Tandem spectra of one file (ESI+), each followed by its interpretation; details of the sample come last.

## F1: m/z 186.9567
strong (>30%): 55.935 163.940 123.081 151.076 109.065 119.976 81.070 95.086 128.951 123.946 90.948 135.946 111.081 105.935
Reads as inorganic or metal-containing ion. (p = 0.80). RT = 1.7 min

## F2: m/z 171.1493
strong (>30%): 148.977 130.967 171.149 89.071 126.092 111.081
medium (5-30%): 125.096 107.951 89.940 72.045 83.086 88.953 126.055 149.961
Tentative composition C9H19N2O+. Much of the strong signal is not assigned to this ion. RT = 1.9 min

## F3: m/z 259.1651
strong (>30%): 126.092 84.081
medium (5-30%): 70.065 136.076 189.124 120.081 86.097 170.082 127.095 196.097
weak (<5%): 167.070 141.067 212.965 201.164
Ion C12H23N2O4+, likely [M+H]+ of C12H22N2O4; structure open. (p = 0.84). RT = 1.8 min.
Candidates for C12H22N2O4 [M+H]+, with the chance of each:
  CCCC(=O)NC(CCCCNC(C)=O)C(=O)O (in silico) 17%
  CCCC(=O)NCCCCC(NC(C)=O)C(=O)O (in silico) 6%
  other 77%
Peak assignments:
  m/z 196.097 C10H14NO3+ (C2H9NO lost)
  m/z 189.124 C8H17N2O3+ (C4H6O lost)
  m/z 170.082 C8H12NO3+ (C4H11NO lost)
  m/z 167.070 C9H11O3+ (C3H12N2O lost)
  m/z 141.067 C6H9N2O2+ (C6H14O2 lost)
  m/z 136.076 C8H10NO+ (C4H13NO3 lost)
  m/z 126.092 C7H12NO+ (C5H11NO3 lost)
  m/z 120.081 C8H10N+ (C4H13NO4 lost)
  m/z 86.097 C5H12N+ (C7H11NO4 lost)
  m/z 84.081 C5H10N+ (C7H13NO4 lost)
  m/z 70.065 C4H8N+ (C8H15NO4 lost)

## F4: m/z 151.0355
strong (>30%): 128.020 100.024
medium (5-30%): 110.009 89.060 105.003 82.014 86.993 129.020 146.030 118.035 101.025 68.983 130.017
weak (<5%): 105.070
Probably not a sample metabolite as such: magnesium adduct ion, MgC5H7N2O2+. (p = 0.79). RT = 1.4 min

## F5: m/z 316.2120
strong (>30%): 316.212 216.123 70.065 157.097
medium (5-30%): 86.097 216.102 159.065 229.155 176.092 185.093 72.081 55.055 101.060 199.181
Tentatively COC(=O)CCC(=O)OCCN1C(C)(C)CC(O)CC1(C)C (C16H29NO5, [M+H]+). (p = 0.50). RT = 1.4 min.
Candidates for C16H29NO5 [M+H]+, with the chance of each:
  COC(=O)CCC(=O)OCCN1C(C)(C)CC(O)CC1(C)C 50%
  C=C(CC(=O)OC)OOCCN1C(C)(C)CC(O)CC1(C)C 4%
  other 46%
Peak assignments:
  m/z 316.212 C16H30NO5+ (precursor)
  m/z 216.123 C10H18NO4+ (C6H12O lost)
  m/z 176.092 C7H14NO4+ (C9H16O lost)
  m/z 159.065 C7H11O4+ (C9H19NO lost)
  m/z 101.060 C5H9O2+
  m/z 86.097 C5H12N+
  m/z 72.081 C4H10N+
  m/z 70.065 C4H8N+
  m/z 55.055 C4H7+

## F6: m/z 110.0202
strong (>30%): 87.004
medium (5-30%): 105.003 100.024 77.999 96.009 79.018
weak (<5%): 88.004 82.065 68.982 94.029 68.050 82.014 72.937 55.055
Probably not a sample metabolite as such: magnesium adduct ion, MgC2H4N3O+. (p = 0.91). RT = 1.6 min

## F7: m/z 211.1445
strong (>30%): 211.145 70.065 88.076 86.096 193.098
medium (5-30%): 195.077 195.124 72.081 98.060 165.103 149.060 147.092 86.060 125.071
Tentative composition C11H19N2O2+. (p = 0.66). RT = 1.4 min.
Peak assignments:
  m/z 211.145 C11H19N2O2+ (precursor)
  m/z 165.103 C9H13N2O+ (C2H6O lost)
  m/z 147.092 C9H11N2+ (C2H8O2 lost)
  m/z 125.071 C6H9N2O+ (C5H10O lost)
  m/z 98.060 C5H8NO+ (C6H11NO lost)
  m/z 88.076 C4H10NO+ (C7H9NO lost)
  m/z 86.096 C5H12N+ (C6H7NO2 lost)
  m/z 86.060 C4H8NO+ (C7H11NO lost)
  m/z 72.081 C4H10N+ (C7H9NO2 lost)
  m/z 70.065 C4H8N+ (C7H11NO2 lost)

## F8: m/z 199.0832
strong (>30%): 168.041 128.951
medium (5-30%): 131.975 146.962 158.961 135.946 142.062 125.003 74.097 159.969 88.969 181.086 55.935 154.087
Ion C7H11N4O3+, likely [M+H]+ of C7H10N4O3; structure open. (p = 0.76). RT = 1.5 min.
Peak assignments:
  m/z 168.041 C6H6N3O3+ (CH5N lost)
  m/z 142.062 C5H8N3O2+ (C2H3NO lost)

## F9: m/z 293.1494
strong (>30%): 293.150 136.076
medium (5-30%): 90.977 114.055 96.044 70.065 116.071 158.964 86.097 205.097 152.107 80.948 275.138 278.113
Tentative composition C15H21N2O4+. (p = 0.78). RT = 1.7 min.
Peak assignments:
  m/z 293.150 C15H21N2O4+ (precursor)
  m/z 205.097 C11H13N2O2+ (C4H8O2 lost)
  m/z 152.107 C9H14NO+ (C6H7NO3 lost)
  m/z 136.076 C8H10NO+ (C7H11NO3 lost)
  m/z 116.071 C5H10NO2+ (C10H11NO2 lost)
  m/z 114.055 C5H8NO2+ (C10H13NO2 lost)
  m/z 96.044 C5H6NO+ (C10H15NO3 lost)
  m/z 86.097 C5H12N+
  m/z 70.065 C4H8N+

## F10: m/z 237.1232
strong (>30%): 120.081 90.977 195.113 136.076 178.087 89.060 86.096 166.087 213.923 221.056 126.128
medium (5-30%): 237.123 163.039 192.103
Tentative composition C12H17N2O3+. (p = 0.84). RT = 1.9 min.
Candidates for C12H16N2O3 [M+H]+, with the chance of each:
  N1-Acetyl-5-methoxykynuramine, COc1ccc(N)c(C(=O)CCNC(C)=O)c1 10%
  Ala-phe, CC(N)C(=O)NC(Cc1ccccc1)C(=O)O 6%
  other 84%
Peak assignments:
  m/z 237.123 C12H17N2O3+ (precursor)
  m/z 195.113 C10H15N2O2+ (C2H2O lost)
  m/z 192.103 C11H14NO2+ (CH3NO lost)
  m/z 178.087 C10H12NO2+ (C2H5NO lost)
  m/z 166.087 C9H12NO2+ (C3H5NO lost)
  m/z 163.039 C9H7O3+ (C3H10N2 lost)
  m/z 136.076 C8H10NO+ (C4H7NO2 lost)
  m/z 120.081 C8H10N+ (C4H7NO3 lost)
  m/z 86.096 C5H12N+ (C7H5NO3 lost)

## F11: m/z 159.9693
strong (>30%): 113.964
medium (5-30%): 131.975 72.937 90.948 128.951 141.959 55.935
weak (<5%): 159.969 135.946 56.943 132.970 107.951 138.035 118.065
Reads as inorganic or metal-containing ion. (p = 0.80). RT = 1.4 min

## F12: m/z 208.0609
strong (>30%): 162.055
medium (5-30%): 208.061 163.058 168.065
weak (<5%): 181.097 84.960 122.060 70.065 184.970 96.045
Ion C10H10NO4+, likely [M+H]+ of C10H9NO4; structure open. (p = 0.90). RT = 1.8 min.
Peak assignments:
  m/z 208.061 C10H10NO4+ (precursor)
  m/z 162.055 C9H8NO2+ (CH2O2 lost)

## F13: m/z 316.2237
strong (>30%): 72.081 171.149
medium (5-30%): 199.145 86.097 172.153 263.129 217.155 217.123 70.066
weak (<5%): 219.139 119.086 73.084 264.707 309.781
[M+H]+ of C15H29N3O4; a weak lead is CC(C)C(N)C(=O)NC(C(=O)NC(C(=O)O)C(C)C)C(C)C or something close to it. Likely class: Polypeptides. (p = 0.70). RT = 1.8 min.
Candidates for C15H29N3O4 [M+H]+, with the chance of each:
  CC(C)C(N)C(=O)NC(C(=O)NC(C(=O)O)C(C)C)C(C)C 70%
  other 30%
Peak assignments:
  m/z 219.139 C14H19O2+ (CH11N3O2 lost)
  m/z 217.155 C10H21N2O3+ (C5H9NO lost)
  m/z 199.145 C10H19N2O2+ (C5H11NO2 lost)
  m/z 171.149 C9H19N2O+ (C6H11NO3 lost)
  m/z 119.086 C9H11+ (C6H19N3O4 lost)
  m/z 86.097 C5H12N+
  m/z 72.081 C4H10N+
  m/z 70.066 C4H8N+

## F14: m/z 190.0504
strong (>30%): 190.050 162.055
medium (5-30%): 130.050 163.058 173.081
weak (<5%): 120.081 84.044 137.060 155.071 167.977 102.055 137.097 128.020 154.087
Likely Kynurenic acid, O=C(O)c1cc(=O)c2ccccc2[nH]1 (C10H7NO3, [M+H]+). A better scan would help confirm this. (p = 0.76). RT = 1.6 min.
Candidates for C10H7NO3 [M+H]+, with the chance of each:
  Kynurenic acid, O=C(O)c1cc(=O)c2ccccc2[nH]1 76%
  other 24%
Peak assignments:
  m/z 190.050 C10H8NO3+ (precursor)
  m/z 162.055 C9H8NO2+ (CO lost)

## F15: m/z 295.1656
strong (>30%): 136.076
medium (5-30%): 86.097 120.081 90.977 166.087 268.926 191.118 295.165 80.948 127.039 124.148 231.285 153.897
Likely H-Tyr-Leu-OH, CC(C)CC(NC(=O)C(N)Cc1ccc(O)cc1)C(=O)O or a close isomer (C15H22N2O4, [M+H]+). Likely class: Carboxylic acids and derivatives. (p = 0.81). RT = 1.6 min.
Candidates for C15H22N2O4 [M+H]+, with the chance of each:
  H-Tyr-Ile-OH, CCC(C)C(NC(=O)C(N)Cc1ccc(O)cc1)C(=O)O 14%
  H-Tyr-Leu-OH, CC(C)CC(NC(=O)C(N)Cc1ccc(O)cc1)C(=O)O 13%
  other 73%
Peak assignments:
  m/z 295.165 C15H23N2O4+ (precursor)
  m/z 191.118 C11H15N2O+ (C4H8O3 lost)
  m/z 166.087 C9H12NO2+ (C6H11NO2 lost)
  m/z 136.076 C8H10NO+ (C7H13NO3 lost)
  m/z 127.039 C6H7O3+ (C9H16N2O lost)
  m/z 120.081 C8H10N+ (C7H13NO4 lost)
  m/z 86.097 C5H12N+

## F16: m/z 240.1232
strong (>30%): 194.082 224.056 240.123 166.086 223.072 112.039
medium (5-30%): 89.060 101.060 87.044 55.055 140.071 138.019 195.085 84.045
Ion C12H18NO4+, likely [M+H]+ of C12H17NO4; structure open. (p = 0.77). RT = 1.8 min.
Candidates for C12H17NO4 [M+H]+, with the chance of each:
  CCOC(=O)c1[nH]c(C)c(C(=O)OCC)c1C 14%
  CCOC(=O)c1[nH]c(C)c(CCC(=O)O)c1C 9%
  other 77%
Peak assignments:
  m/z 240.123 C12H18NO4+ (precursor)
  m/z 194.082 C10H12NO3+ (C2H6O lost)
  m/z 166.086 C9H12NO2+ (C3H6O2 lost)
  m/z 140.071 C7H10NO2+ (C5H8O2 lost)
  m/z 138.019 C6H4NO3+ (C6H14O lost)
  m/z 112.039 C5H6NO2+ (C7H12O2 lost)
  m/z 101.060 C5H9O2+ (C7H9NO2 lost)
  m/z 89.060 C4H9O2+ (C8H9NO2 lost)
  m/z 87.044 C4H7O2+ (C8H11NO2 lost)
  m/z 84.045 C4H6NO+ (C8H12O3 lost)
  m/z 55.055 C4H7+ (C8H11NO4 lost)

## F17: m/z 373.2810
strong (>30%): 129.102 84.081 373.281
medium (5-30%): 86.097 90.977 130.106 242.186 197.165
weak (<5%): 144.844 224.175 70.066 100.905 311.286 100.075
[M+H]+ of C18H36N4O4; a weak lead is Leu-Lys-Leu, CC(C)CC(N)C(=O)NC(CCCCN)C(=O)NC(CC(C)C)C(=O)O or something close to it. Likely class: Polypeptides. (p = 0.52). RT = 1.8 min.
Peak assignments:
  m/z 373.281 C18H37N4O4+ (precursor)
  m/z 242.186 C12H24N3O2+ (C6H13NO2 lost)
  m/z 224.175 C12H22N3O+ (C6H15NO3 lost)
  m/z 197.165 C11H21N2O+ (C7H16N2O3 lost)
  m/z 129.102 C6H13N2O+
  m/z 86.097 C5H12N+
  m/z 84.081 C5H10N+
  m/z 70.066 C4H8N+

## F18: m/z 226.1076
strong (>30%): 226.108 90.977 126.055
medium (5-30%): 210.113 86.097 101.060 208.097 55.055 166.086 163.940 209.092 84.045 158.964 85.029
Ion C11H16NO4+, likely [M+H]+ of C11H15NO4; structure open. (p = 0.73). RT = 1.7 min.
Peak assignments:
  m/z 226.108 C11H16NO4+ (precursor)
  m/z 208.097 C11H14NO3+ (H2O lost)
  m/z 166.086 C9H12NO2+ (C2H4O2 lost)
  m/z 126.055 C6H8NO2+ (C5H8O2 lost)
  m/z 101.060 C5H9O2+ (C6H7NO2 lost)
  m/z 86.097 C5H12N+ (C6H4O4 lost)
  m/z 85.029 C4H5O2+ (C7H11NO2 lost)
  m/z 84.045 C4H6NO+ (C7H10O3 lost)
  m/z 55.055 C4H7+ (C7H9NO4 lost)

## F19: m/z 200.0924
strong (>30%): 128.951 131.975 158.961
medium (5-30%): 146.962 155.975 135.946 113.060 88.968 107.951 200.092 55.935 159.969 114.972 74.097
Tentative composition C9H14NO4+. A better scan would help confirm this. Much of the strong signal is not assigned to this ion. RT = 1.5 min

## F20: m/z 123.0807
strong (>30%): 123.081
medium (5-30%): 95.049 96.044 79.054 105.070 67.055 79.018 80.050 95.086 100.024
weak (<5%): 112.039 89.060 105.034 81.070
Ion C8H11O+, likely [M+H]+ of C8H10O; structure open. (p = 0.85). RT = 1.8 min.
Peak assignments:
  m/z 123.081 C8H11O+ (precursor)
  m/z 105.070 C8H9+ (H2O lost)
  m/z 95.086 C7H11+ (CO lost)
  m/z 95.049 C6H7O+ (C2H4 lost)
  m/z 81.070 C6H9+ (C2H2O lost)
  m/z 79.054 C6H7+ (C2H4O lost)
  m/z 79.018 C5H3O+ (C3H8 lost)
  m/z 67.055 C5H7+ (C3H4O lost)

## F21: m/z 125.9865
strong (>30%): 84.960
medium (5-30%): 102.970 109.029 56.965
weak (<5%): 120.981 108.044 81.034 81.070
Probably not a sample metabolite as such: calcium adduct ion, CaC3H4NO2+. (p = 0.65). RT = 1.9 min

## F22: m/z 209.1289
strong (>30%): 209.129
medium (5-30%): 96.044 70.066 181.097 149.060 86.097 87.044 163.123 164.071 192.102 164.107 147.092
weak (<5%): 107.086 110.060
Tentative composition C11H17N2O2+. (p = 0.83). RT = 1.7 min.
Peak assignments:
  m/z 209.129 C11H17N2O2+ (precursor)
  m/z 192.102 C11H14NO2+ (NH3 lost)
  m/z 181.097 C9H13N2O2+ (C2H4 lost)
  m/z 164.107 C10H14NO+ (CH3NO lost)
  m/z 164.071 C9H10NO2+ (C2H7N lost)
  m/z 163.123 C10H15N2+ (CH2O2 lost)
  m/z 149.060 C9H9O2+ (C2H8N2 lost)
  m/z 147.092 C9H11N2+ (C2H6O2 lost)
  m/z 110.060 C6H8NO+ (C5H9NO lost)
  m/z 107.086 C8H11+ (C3H6N2O2 lost)
  m/z 96.044 C5H6NO+ (C6H11NO lost)
  m/z 87.044 C4H7O2+ (C7H10N2 lost)
  m/z 86.097 C5H12N+ (C6H5NO2 lost)
  m/z 70.066 C4H8N+ (C7H9NO2 lost)

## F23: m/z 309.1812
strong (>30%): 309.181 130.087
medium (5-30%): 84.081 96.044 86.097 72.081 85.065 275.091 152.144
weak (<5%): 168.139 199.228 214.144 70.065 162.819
Tentative composition C16H25N2O4+. (p = 0.64). RT = 1.8 min.
Peak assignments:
  m/z 309.181 C16H25N2O4+ (precursor)
  m/z 214.144 C11H20NO3+ (C5H5NO lost)
  m/z 168.139 C10H18NO+ (C6H7NO3 lost)
  m/z 152.144 C10H18N+ (C6H7NO4 lost)
  m/z 130.087 C6H12NO2+ (C10H13NO2 lost)
  m/z 96.044 C5H6NO+
  m/z 86.097 C5H12N+
  m/z 85.065 C5H9O+
  m/z 84.081 C5H10N+
  m/z 72.081 C4H10N+
  m/z 70.065 C4H8N+

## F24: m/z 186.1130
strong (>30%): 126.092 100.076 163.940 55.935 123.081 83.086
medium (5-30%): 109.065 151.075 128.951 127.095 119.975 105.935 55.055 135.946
Ion C9H16NO3+, likely [M+H]+ of C9H15NO3; structure open. A better scan would help confirm this. (p = 0.89). RT = 1.9 min.
Peak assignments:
  m/z 151.075 C9H11O2+ (H2O + NH3 lost)
  m/z 126.092 C7H12NO+ (C2H4O2 lost)
  m/z 123.081 C8H11O+ (CH5NO2 lost)
  m/z 109.065 C7H9O+ (C2H7NO2 lost)
  m/z 100.076 C5H10NO+ (C4H6O2 lost)
  m/z 83.086 C6H11+ (C3H5NO3 lost)
  m/z 55.055 C4H7+ (C5H9NO3 lost)

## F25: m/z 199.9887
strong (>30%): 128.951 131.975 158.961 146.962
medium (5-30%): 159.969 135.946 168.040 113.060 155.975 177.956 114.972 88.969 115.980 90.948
Reads as inorganic or metal-containing ion. (p = 0.80). RT = 1.6 min

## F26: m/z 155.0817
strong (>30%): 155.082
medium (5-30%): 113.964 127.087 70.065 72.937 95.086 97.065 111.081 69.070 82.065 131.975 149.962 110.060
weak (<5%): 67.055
The ion is C7H11N2O2+. RT = 1.7 min

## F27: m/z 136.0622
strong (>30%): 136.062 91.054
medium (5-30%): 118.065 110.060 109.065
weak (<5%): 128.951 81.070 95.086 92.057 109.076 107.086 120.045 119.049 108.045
Tentative composition C5H6N5+. RT = 1.5 min

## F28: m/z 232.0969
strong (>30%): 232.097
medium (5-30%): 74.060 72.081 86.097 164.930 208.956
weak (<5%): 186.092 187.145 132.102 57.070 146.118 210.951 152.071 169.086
Tentative composition C13H14NO3+. RT = 1.5 min

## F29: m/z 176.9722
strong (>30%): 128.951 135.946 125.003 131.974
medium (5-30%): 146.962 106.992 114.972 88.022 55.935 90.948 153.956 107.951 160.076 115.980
Reads as inorganic or metal-containing ion. (p = 0.80). RT = 1.4 min
